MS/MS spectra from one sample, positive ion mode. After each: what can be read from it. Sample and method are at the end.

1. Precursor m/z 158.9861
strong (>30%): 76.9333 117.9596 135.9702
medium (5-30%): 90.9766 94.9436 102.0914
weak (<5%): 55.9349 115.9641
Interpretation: Reads as inorganic or metal-containing ion. Retention 8.2 min.

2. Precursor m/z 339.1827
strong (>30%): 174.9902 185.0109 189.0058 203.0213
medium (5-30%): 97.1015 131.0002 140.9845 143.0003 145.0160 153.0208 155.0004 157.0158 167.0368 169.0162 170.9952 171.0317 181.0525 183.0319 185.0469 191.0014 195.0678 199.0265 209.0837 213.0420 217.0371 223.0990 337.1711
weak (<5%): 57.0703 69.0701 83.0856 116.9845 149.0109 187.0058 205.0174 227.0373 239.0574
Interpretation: Likely nickel adduct ion: NiC18H33O2+. Retention 8.2 min.

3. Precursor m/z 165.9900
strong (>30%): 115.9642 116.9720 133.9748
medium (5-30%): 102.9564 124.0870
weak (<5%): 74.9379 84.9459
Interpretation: Reads as inorganic or metal-containing ion. Retention 8.2 min.

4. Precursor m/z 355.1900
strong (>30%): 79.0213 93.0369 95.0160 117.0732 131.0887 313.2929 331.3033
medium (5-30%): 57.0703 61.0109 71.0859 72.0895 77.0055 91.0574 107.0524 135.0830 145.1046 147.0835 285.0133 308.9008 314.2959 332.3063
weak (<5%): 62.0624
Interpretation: Tentative composition C22H27O4+. This spectrum alone may not be enough to confirm it. Much of the strong signal is not assigned to this ion. Retention 8.2 min.

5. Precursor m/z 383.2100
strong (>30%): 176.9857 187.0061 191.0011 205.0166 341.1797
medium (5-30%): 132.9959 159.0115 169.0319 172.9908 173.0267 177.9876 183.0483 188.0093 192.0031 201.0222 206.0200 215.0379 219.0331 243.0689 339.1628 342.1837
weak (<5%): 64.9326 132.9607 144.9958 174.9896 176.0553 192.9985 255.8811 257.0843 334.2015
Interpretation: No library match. Ranked ion formulas (unconfirmed): C17H35O7S+, score 0.54. The first would be C17H34O7S as [M+H]+. Assuming C17H35O7S+: assigned ions: 205.0166 C7H9O5S+, 201.0222 C8H9O4S+, 191.0011 C6H7O5S+, 187.0061 C7H7O4S+, 183.0483 C9H11O2S+, 176.9857 C5H5O5S+, 173.0267 C7H9O3S+, 172.9908 C6H5O4S+, 169.0319 C8H9O2S+, 159.0115 C6H7O3S+, 144.9958 C5H5O3S+, 132.9959 C4H5O3S+. Retention 8.3 min.

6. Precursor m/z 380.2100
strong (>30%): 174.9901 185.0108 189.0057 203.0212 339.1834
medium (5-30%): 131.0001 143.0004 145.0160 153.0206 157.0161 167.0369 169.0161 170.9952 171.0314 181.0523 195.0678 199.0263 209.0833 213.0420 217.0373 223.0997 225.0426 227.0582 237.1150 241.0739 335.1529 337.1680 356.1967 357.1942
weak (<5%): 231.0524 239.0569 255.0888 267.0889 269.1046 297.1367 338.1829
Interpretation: Reads as metal adduct ion. Retention 8.3 min.

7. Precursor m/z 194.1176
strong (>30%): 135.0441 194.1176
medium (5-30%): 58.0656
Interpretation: Tentatively (4-carboxyphenyl)methyl-trimethylazanium, C[N+](C)(C)Cc1ccc(C(=O)O)cc1 (C11H16NO2, [M]+). Retention 8.3 min.
Chance of each structure for C11H16NO2 [M]+: (4-carboxyphenyl)methyl-trimethylazanium, C[N+](C)(C)Cc1ccc(C(=O)O)cc1 0.58 | (3-carboxyphenyl)methyl-trimethylazanium, C[N+](C)(C)Cc1cccc(C(=O)O)c1 0.06 | none of these 0.36
Assigned peaks: 194.1176 = C11H16NO2+ precursor | 135.0441 = C8H7O2+ (C3H9N lost) | 58.0656 = C3H8N+

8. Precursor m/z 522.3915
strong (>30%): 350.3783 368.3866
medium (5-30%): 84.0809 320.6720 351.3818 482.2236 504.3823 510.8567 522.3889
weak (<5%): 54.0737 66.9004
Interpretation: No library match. No confident formula. Mass differences fit H2O to 504.3823. Fragments with one fitting formula: 84.0809 C5H10N+. Retention 8.3 min.

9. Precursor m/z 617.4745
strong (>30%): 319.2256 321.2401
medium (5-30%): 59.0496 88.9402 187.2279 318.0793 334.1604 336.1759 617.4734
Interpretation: Ion C36H66NaO6+, likely [M+Na]+ of C36H66O6; structure open. Retention 8.4 min.
Assigned peaks: 617.4734 = C36H66NaO6+ precursor | 321.2401 = C18H34NaO3+ | 319.2256 = C18H32NaO3+ | 59.0496 = C3H7O+

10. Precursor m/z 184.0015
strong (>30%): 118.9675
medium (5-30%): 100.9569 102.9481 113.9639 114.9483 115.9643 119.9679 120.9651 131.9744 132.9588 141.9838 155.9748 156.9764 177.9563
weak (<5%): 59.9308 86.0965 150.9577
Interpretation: Reads as inorganic or metal-containing ion. Retention 8.4 min.

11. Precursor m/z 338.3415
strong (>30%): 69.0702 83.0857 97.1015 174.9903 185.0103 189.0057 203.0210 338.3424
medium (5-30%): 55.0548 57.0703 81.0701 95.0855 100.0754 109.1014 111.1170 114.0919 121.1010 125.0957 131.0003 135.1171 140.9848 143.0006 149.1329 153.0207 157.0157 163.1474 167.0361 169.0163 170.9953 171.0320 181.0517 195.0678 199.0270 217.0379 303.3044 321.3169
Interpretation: Composition C22H44NO+; not identified further. Much of the strong signal is not assigned to this ion. Retention 8.4 min.

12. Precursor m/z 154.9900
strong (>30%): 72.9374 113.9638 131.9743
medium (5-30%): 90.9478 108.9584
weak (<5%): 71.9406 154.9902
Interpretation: Reads as inorganic or metal-containing ion. Retention 8.5 min.

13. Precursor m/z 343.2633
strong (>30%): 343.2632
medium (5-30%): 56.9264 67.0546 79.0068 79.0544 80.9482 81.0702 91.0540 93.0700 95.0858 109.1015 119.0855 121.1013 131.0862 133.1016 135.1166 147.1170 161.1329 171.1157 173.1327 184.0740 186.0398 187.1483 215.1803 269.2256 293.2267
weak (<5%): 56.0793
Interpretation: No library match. No confident formula. Fragments with one fitting formula: 173.1327 C13H17+, 161.1329 C12H17+, 147.1170 C11H15+, 135.1166 C10H15+, 133.1016 C10H13+, 131.0862 C10H11+, 121.1013 C9H13+, 119.0855 C9H11+, 109.1015 C8H13+, 95.0858 C7H11+, 93.0700 C7H9+, 91.0540 C7H7+, 81.0702 C6H9+, 79.0544 C6H7+, 67.0546 C5H7+. Often a marker: 91.0540 (benzyl or tropylium); isomers are possible. Retention 8.5 min.

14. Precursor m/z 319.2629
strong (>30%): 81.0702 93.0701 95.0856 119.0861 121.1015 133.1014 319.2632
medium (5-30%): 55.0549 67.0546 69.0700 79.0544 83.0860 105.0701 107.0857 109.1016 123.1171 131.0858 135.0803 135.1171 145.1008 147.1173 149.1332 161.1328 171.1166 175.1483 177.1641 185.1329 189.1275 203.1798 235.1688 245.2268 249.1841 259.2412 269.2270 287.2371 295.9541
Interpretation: A weak lead: FA 20:3;O methyl ester, C21H36O3, [M+H-H2O]+. Retention 8.6 min.
Assigned peaks: 319.2632 = C21H35O2+ precursor | 287.2371 = C20H31O+ (CH4O lost) | 269.2270 = C20H29+ (CH6O2 lost) | 245.2268 = C18H29+ (C3H6O2 lost) | 235.1688 = C15H23O2+ (C6H12 lost) | 203.1798 = C15H23+ | 189.1275 = C13H17O+ | 177.1641 = C13H21+ | 175.1483 = C13H19+ | 171.1166 = C13H15+ | 161.1328 = C12H17+ | 149.1332 = C11H17+ | 147.1173 = C11H15+ | 145.1008 = C11H13+ | 135.1171 = C10H15+ | 135.0803 = C9H11O+ | 133.1014 = C10H13+ | 131.0858 = C10H11+ | 123.1171 = C9H15+ | 121.1015 = C9H13+ | 119.0861 = C9H11+ | 109.1016 = C8H13+ | 107.0857 = C8H11+ | 105.0701 = C8H9+ | 95.0856 = C7H11+ | 93.0701 = C7H9+ | 83.0860 = C6H11+ | 81.0702 = C6H9+ | 79.0544 = C6H7+ | 69.0700 = C5H9+ | 67.0546 = C5H7+ | 55.0549 = C4H7+

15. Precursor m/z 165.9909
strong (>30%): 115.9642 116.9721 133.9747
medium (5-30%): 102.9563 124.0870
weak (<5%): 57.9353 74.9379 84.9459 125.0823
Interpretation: Reads as inorganic or metal-containing ion. Retention 8.8 min.

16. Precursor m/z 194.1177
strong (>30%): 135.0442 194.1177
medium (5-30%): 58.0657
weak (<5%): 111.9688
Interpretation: Tentatively (4-carboxyphenyl)methyl-trimethylazanium, C[N+](C)(C)Cc1ccc(C(=O)O)cc1 (C11H16NO2, [M]+). Retention 8.8 min.
Chance of each structure for C11H16NO2 [M]+: (4-carboxyphenyl)methyl-trimethylazanium, C[N+](C)(C)Cc1ccc(C(=O)O)cc1 0.58 | (3-carboxyphenyl)methyl-trimethylazanium, C[N+](C)(C)Cc1cccc(C(=O)O)c1 0.06 | none of these 0.36
Assigned peaks: 194.1177 = C11H16NO2+ precursor | 135.0442 = C8H7O2+ (C3H9N lost) | 58.0657 = C3H8N+

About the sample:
Species: Mus musculus
Acquired on: Q Exactive
Study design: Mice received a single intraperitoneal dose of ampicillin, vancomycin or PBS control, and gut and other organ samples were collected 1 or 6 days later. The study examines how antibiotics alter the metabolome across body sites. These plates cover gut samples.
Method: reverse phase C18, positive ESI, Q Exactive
Material: caecum
Extract: methanol-water (1:1)
Data set: ABX 3D Mouse Plates 1-16
Repository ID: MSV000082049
